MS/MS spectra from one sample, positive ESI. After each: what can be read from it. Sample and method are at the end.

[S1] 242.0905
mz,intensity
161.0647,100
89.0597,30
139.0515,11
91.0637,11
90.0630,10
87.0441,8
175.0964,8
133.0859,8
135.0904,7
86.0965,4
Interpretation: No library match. Formula: undetermined. Small ions: 89.0597 C4H9O2+, 87.0441 C4H7O2+. Elutes at 39 s.

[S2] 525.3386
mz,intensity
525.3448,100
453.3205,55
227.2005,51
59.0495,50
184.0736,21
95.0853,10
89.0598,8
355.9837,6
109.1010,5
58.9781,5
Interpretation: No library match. Ranked ion formulas (unconfirmed): C27H50NaO8+ (84% of fragment height). Small ions: 109.1010 C8H13+, 95.0853 C7H11+, 89.0598 C4H9O2+, 59.0495 C3H7O+. Elutes at 532 s.

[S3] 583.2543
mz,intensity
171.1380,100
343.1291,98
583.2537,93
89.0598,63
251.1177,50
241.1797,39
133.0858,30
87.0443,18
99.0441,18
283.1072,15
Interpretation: Ion formula probably C33H35N4O6+. (p = 0.83). Elutes at 324 s.
Peaks: m/z 87.0443 C4H7O2+; m/z 99.0441 C5H7O2+; m/z 171.1380 C10H19O2+; m/z 241.1797 C14H25O3+; m/z 251.1177 C16H15N2O+; m/z 283.1072 C16H15N2O3+; m/z 343.1291 C18H19N2O5+; m/z 583.2537 precursor
Chance of each structure for C33H34N4O6 [M+H]+: COc1cccc(C2CNC3(COCCOC3)C(=O)N2CC(=O)Nc2ccc3c(c2)CC2(C3)C(=O)Cc3ncccc32)c1 (0.13); not listed (0.87)

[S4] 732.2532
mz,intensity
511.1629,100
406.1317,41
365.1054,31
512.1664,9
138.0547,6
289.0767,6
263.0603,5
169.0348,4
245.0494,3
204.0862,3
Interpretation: Ion formula probably C26H47NNaO21+. (p = 0.59). Elutes at 19 s.
Peaks: m/z 138.0547 C7H8NO2+; m/z 263.0603 C6H15O11+; m/z 289.0767 C8H17O11+; m/z 365.1054 C12H22NaO11+; m/z 406.1317 C14H25NNaO11+; m/z 511.1629 C18H32NaO15+
Chance of each structure for C26H47NO21 [M+Na]+: CC(=O)NC1C(OC2C(CO)OC(OC3C(O)C(CO)OC(OC(C(O)CO)C(O)C(O)CO)C3O)C(O)C2O)OC(CO)C(O)C1O (0.21); CC(=O)NC1C(OCC2OC(OC(C(O)CO)C(O)C(O)CO)C(O)C(OC3OC(CO)C(O)C(O)C3O)C2O)OC(CO)C(O)C1O (0.13); CC(=O)NC1C(OC2C(O)C(CO)OC(OC3C(CO)OC(OC(C(O)CO)C(O)C(O)CO)C(O)C3O)C2O)OC(CO)C(O)C1O (0.10); CC(=O)NC1C(OCC2OC(OCC3OC(OC(C(O)CO)C(O)C(O)CO)C(O)C(O)C3O)C(O)C(O)C2O)OC(CO)C(O)C1O (0.08); not listed (0.48)

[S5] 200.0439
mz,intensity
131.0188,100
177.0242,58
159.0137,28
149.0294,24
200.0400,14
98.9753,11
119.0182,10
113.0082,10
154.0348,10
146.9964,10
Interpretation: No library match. Formula: undetermined. Elutes at 20 s.

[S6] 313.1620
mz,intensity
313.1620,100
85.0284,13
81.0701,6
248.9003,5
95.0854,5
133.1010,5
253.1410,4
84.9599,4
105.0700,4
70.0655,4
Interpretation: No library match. Formula: undetermined. Neutral losses: C2H4O2 to 253.1410. Small ions: 105.0700 C8H9+, 95.0854 C7H11+, 85.0284 C4H5O2+, 81.0701 C6H9+, 70.0655 C4H8N+. Elutes at 224 s.

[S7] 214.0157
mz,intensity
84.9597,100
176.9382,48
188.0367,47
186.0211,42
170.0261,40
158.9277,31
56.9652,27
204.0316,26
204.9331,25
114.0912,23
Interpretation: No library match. Formula: undetermined. Neutral losses: CO to 186.0211, CO2 to 170.0261. Elutes at 54 s.

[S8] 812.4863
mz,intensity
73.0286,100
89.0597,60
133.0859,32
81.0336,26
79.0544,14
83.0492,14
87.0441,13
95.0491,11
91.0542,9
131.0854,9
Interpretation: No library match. Formula: undetermined. Small ions: 131.0854 C10H11+, 95.0491 C6H7O+, 91.0542 C7H7+, 89.0597 C4H9O2+, 87.0441 C4H7O2+, 83.0492 C5H7O+, 81.0336 C5H5O+, 79.0544 C6H7+, 73.0286 C3H5O2+. Elutes at 215 s.

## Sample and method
Organism or sample type: Homo sapiens
Acquired on: Q Exactive
Study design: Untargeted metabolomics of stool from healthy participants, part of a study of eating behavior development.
Sample metadata: material: stool; extract: ethanol-water (9:1); method: C18 RP-UHPLC, Q Exactive, positive mode; clinical group: healthy
Dataset: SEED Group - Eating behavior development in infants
